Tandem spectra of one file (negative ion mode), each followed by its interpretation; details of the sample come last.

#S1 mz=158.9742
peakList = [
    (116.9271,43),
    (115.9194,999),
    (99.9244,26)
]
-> Likely inorganic or metal-containing ion. Estimated probability 0.80. RT = 6.0 min Collision energy 40.

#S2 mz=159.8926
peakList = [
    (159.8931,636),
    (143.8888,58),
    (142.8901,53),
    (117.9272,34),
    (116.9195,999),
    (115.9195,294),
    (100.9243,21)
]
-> Likely inorganic or metal-containing ion. Estimated probability 0.80. The spectrum may be mixed. RT = 6.2 min Collision energy 40.

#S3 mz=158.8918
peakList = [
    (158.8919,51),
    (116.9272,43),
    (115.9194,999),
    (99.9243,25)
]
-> Likely inorganic or metal-containing ion. Estimated probability 0.80. The spectrum may be mixed. RT = 6.0 min Collision energy 40.

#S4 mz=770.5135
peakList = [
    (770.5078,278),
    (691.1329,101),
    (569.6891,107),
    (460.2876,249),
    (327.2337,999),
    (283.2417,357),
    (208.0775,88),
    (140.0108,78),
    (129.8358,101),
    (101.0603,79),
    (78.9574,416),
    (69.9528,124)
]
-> Likely formula C45H74NO7P ([M-H]-, ion C45H73NO7P-). RT = 6.1 min Collision energy 40.

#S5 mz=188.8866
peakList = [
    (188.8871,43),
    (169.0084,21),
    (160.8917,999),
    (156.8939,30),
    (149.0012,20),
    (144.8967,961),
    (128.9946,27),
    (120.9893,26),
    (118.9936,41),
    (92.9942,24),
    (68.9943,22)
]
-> Likely inorganic or metal-containing ion. Estimated probability 0.80. RT = 6.2 min Collision energy 40.

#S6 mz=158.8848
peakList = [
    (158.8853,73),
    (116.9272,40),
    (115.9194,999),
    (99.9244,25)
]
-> Likely inorganic or metal-containing ion. Estimated probability 0.80. The spectrum may be mixed. RT = 6.1 min Collision energy 40.

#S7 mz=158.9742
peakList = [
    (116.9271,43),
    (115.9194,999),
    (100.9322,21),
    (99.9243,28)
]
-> Likely inorganic or metal-containing ion. Estimated probability 0.80. RT = 6.3 min Collision energy 40.

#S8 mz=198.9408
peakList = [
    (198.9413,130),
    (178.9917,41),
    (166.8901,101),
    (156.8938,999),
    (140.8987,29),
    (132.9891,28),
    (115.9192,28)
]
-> Likely inorganic or metal-containing ion. Estimated probability 0.80. RT = 6.0 min Collision energy 40.

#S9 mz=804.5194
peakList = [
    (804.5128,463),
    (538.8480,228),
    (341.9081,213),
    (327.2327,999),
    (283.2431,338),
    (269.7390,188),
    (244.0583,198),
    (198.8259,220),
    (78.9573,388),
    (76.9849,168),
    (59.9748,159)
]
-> Probably PS O-39:7, C45H76NO9P, as [M-H]-. RT = 6.0 min Collision energy 40.

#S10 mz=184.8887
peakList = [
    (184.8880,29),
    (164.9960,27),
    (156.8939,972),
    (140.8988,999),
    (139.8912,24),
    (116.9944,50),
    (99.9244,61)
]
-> Likely inorganic or metal-containing ion. Estimated probability 0.80. RT = 6.3 min Collision energy 40.

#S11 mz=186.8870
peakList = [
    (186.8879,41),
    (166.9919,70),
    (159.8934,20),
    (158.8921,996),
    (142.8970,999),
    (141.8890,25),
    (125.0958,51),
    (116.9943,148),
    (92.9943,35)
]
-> Likely inorganic or metal-containing ion. Estimated probability 0.80. RT = 6.1 min Collision energy 40.

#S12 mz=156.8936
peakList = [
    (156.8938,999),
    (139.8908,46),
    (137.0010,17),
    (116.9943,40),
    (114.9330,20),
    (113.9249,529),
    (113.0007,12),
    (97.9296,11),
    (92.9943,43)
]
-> Likely inorganic or metal-containing ion. Estimated probability 0.80. RT = 6.2 min Collision energy 40.

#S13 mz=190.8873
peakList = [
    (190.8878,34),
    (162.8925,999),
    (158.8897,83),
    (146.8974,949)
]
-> Likely inorganic or metal-containing ion. Estimated probability 0.80. RT = 6.1 min Collision energy 40.

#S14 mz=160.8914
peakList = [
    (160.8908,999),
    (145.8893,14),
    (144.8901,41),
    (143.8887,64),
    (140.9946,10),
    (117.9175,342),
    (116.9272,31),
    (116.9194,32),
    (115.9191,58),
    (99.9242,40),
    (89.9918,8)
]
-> Likely inorganic or metal-containing ion. Estimated probability 0.80. RT = 6.2 min Collision energy 40.

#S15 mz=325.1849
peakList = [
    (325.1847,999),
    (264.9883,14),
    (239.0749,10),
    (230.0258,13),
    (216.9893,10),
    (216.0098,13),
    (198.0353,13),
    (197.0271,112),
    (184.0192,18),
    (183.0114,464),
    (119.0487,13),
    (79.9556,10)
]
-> Tentatively 4-dodecan-6-ylbenzenesulfonic acid, CCCCCCC(CCCCC)c1ccc(S(=O)(=O)O)cc1 or a related isomer (C18H30O3S, [M-H]-). Likely class: Benzene and substituted derivatives. Estimated probability 0.52. RT = 6.0 min Collision energy 40.
Peaks:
  183.0114 C8H7O3S-
  197.0271 C9H9O3S-
  325.1847 C18H29O3S- precursor
Structure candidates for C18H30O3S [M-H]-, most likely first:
  4-dodecan-3-ylbenzenesulfonic acid, CCCCCCCCCC(CC)c1ccc(S(=O)(=O)O)cc1 30%
  4-dodecan-2-ylbenzenesulfonic acid, CCCCCCCCCCC(C)c1ccc(S(=O)(=O)O)cc1 9%
  4-dodecan-6-ylbenzenesulfonic acid, CCCCCCC(CCCCC)c1ccc(S(=O)(=O)O)cc1 3%
  4-(4,6,8-trimethylnonan-3-yl)benzenesulfonic acid, CCC(c1ccc(S(=O)(=O)O)cc1)C(C)CC(C)CC(C)C 3%
  none of these 55%

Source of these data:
Sample origin: Mus musculus
Instrument: Thermo Q Exactive Plus Orbitrap
Study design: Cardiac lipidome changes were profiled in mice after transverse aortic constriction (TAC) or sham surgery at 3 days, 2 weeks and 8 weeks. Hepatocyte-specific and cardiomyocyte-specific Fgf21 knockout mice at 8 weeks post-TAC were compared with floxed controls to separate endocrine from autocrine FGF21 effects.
This injection: method: negative ion mode, reversed phase C18; treatment: transverse aortic constriction; genotype: Fgf21 floxed control (wild type); time: 8 weeks post-surgery; material: heart
Study: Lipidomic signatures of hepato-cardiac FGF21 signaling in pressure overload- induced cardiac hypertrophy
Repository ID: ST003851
